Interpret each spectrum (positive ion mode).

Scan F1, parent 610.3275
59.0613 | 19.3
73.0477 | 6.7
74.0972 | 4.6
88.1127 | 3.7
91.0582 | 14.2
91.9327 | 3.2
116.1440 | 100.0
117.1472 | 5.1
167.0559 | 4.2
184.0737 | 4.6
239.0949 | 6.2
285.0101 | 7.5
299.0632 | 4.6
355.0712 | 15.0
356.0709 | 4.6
Fragments with one fitting formula: 116.1440 C7H18N+, 59.0613 C2H7N2+. RT = 2.3 min

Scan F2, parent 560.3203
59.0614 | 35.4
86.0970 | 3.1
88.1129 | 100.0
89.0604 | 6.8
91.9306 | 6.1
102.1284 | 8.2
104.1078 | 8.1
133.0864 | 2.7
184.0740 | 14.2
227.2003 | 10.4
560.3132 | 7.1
Fragments with one fitting formula: 104.1078 C5H14NO+, 102.1284 C6H16N+, 89.0604 C4H9O2+, 88.1129 C5H14N+, 59.0614 C2H7N2+. RT = 2.3 min

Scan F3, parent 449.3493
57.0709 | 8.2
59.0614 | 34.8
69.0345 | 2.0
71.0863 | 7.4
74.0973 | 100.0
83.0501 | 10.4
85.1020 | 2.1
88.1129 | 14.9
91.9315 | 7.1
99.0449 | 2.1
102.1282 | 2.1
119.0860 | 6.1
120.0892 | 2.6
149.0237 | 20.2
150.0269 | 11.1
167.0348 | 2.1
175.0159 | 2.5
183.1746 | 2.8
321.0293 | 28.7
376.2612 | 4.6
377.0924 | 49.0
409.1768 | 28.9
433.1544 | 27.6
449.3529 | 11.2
Fragments with one fitting formula: 88.1129 C5H14N+, 74.0973 C4H12N+, 71.0863 C5H11+, 59.0614 C2H7N2+, 57.0709 C4H9+. RT = 2.2 min

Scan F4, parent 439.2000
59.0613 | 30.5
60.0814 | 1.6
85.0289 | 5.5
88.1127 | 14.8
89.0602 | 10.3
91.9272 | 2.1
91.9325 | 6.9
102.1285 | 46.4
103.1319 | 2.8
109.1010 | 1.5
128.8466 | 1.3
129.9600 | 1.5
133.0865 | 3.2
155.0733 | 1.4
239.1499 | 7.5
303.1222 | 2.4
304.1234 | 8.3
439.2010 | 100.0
Fragments with one fitting formula: 102.1285 C6H16N+, 89.0602 C4H9O2+, 88.1127 C5H14N+, 85.0289 C4H5O2+, 59.0613 C2H7N2+. RT = 2.3 min

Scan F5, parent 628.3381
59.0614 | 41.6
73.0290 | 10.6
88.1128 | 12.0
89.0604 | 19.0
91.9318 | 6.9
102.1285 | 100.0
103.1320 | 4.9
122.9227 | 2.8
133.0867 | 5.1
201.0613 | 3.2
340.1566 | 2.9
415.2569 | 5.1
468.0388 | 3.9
Fragments with one fitting formula: 102.1285 C6H16N+, 89.0604 C4H9O2+, 88.1128 C5H14N+, 73.0290 C3H5O2+, 59.0614 C2H7N2+. RT = 2.3 min

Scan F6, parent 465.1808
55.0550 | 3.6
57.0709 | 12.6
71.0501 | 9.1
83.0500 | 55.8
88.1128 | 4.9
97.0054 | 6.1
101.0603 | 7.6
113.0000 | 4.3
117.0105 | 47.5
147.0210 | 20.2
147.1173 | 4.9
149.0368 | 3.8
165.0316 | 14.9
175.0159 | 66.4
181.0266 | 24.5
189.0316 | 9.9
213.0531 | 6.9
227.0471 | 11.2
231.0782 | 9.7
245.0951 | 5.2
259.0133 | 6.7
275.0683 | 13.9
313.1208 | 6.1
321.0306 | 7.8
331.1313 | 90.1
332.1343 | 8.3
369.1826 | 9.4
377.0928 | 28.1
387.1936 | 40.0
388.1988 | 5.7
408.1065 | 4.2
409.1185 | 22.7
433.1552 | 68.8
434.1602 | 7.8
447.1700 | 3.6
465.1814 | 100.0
Mass differences fit CH4O to 433.1552, C4H8 to 409.1185. Best ion formula, uncertain: C20H35O8P2+. Another ion of the same compound would help confirm this. RT = 2.2 min

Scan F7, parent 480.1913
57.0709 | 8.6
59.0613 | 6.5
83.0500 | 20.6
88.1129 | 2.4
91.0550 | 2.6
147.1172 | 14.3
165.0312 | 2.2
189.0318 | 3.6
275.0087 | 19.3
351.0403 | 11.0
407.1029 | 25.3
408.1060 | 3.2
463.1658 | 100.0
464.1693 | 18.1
Mass differences fit NH3 to 463.1658. Best ion formula, uncertain: C20H36NO8P2+. RT = 2.3 min.
Structure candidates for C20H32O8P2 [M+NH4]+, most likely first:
  COP1(=O)OCC2(CO1)COP(=O)(Oc1ccc(C(C)(C)C)cc1C(C)(C)C)OC2 (in silico) (0.11)
  not listed (0.89)

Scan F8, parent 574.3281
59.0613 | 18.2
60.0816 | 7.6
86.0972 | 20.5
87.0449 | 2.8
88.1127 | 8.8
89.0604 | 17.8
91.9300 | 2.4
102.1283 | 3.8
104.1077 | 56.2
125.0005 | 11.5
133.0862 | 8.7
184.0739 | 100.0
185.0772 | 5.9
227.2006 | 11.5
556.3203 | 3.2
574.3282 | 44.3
Best ion formula, uncertain: C26H54ClNO8P+. This scan alone may not settle the call. RT = 2.2 min.
Structure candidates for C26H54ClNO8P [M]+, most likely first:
  CCCCCCCCC(O)C(Cl)CCCCCCCC(=O)OC(CO)CO[P+]([O-])(O)OCC[N+](C)(C)C (0.12)
  not listed (0.88)

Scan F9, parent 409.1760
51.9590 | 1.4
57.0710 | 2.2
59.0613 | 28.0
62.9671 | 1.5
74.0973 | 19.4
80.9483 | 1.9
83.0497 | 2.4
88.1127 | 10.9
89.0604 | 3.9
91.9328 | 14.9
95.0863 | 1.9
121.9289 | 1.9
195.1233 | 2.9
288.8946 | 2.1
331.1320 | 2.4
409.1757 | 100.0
Fragments with one fitting formula: 89.0604 C4H9O2+, 88.1127 C5H14N+, 74.0973 C4H12N+, 59.0613 C2H7N2+, 57.0710 C4H9+. RT = 2.3 min

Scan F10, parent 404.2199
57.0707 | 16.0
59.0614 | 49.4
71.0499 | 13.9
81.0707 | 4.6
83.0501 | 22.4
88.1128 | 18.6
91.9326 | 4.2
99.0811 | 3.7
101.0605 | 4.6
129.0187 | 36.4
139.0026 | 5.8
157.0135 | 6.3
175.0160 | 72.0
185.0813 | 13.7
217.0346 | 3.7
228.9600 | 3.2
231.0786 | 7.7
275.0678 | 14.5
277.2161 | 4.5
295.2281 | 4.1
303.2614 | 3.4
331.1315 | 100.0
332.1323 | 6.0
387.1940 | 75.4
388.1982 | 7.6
Likely metal adduct ion. RT = 2.2 min

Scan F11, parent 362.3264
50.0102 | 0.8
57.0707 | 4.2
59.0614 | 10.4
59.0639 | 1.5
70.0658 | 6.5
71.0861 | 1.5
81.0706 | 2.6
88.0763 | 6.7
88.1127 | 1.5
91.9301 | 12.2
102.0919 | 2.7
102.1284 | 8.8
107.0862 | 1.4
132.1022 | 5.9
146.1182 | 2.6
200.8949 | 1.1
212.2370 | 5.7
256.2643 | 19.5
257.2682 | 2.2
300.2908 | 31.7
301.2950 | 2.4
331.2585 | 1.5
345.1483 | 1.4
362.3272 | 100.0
C20H44NO4+; most likely C20H43NO4 as [M+H]+. No structure assigned. RT = 2.2 min.
Structure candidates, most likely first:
  CCCCCCCCCCCCN(CCOCCO)CCOCCO as [M+H]+ (0.28)
  CCCCCCCCCCCC[N+](CCO)(CCO)CCOCCO as [M]+ (in silico) (0.05)
  not listed (0.67)

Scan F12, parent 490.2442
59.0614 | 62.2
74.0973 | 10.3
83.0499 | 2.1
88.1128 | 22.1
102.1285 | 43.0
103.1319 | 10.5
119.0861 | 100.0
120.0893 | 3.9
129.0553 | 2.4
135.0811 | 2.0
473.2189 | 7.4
Fragments with one fitting formula: 119.0861 C9H11+, 102.1285 C6H16N+, 88.1128 C5H14N+, 74.0973 C4H12N+, 59.0614 C2H7N2+. Ranked ion formulas (unconfirmed): C21H36N3O10+ (score 0.08, explains 92%). RT = 2.3 min

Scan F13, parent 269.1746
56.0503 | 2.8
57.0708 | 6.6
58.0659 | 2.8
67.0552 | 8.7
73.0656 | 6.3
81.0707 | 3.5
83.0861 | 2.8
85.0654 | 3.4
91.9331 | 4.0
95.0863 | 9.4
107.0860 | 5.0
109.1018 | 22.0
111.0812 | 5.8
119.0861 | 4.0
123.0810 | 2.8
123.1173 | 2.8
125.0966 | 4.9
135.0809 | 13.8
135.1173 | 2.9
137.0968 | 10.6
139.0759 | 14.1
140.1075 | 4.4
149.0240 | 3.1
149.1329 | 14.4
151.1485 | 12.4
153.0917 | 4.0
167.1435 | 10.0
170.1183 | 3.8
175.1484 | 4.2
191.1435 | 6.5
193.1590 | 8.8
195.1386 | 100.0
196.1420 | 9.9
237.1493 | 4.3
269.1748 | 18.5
C15H25O4+; most likely C15H24O4 as [M+H]+. No structure assigned. RT = 2.2 min

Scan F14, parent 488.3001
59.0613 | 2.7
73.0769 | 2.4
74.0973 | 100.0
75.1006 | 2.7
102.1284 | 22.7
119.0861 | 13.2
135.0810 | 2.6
Fragments with one fitting formula: 119.0861 C9H11+, 102.1284 C6H16N+, 74.0973 C4H12N+. RT = 2.2 min

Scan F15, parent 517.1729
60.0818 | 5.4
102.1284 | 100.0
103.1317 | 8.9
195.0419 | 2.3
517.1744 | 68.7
Fragments with one fitting formula: 102.1284 C6H16N+, 60.0818 C3H10N+. RT = 2.2 min

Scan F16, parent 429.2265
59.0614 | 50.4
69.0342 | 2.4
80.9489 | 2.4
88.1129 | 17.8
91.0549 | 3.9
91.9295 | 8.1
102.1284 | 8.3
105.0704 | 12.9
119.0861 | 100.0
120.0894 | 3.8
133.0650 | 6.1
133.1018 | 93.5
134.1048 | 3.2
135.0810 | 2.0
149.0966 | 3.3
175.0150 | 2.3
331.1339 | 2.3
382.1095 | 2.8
Best ion formula, uncertain: C25H33O6+. This scan alone may not settle the call. RT = 2.3 min

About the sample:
Species: Homo sapiens
Instrument: Q-Exactive
Preparation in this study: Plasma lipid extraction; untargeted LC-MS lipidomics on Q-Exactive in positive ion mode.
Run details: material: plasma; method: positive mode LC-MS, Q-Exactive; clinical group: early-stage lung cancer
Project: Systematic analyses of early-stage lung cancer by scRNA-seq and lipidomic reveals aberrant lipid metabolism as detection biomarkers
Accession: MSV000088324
